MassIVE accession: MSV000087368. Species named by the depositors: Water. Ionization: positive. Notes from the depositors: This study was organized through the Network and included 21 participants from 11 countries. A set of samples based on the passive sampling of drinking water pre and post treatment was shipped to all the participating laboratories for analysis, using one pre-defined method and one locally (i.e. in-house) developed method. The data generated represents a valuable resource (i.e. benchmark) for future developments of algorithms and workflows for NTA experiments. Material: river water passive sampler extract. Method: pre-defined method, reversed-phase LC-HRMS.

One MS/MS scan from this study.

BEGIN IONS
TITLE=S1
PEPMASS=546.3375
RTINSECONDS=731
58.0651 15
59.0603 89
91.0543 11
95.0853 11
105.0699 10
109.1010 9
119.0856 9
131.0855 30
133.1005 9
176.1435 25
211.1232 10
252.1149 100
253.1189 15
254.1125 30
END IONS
Low-mass fragments fit 131.0855 C10H11+, 119.0856 C9H11+, 109.1010 C8H13+, 105.0699 C8H9+, 95.0853 C7H11+, 91.0543 C7H7+, 59.0603 C2H7N2+, 58.0651 C3H8N+. No formula scored well. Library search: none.
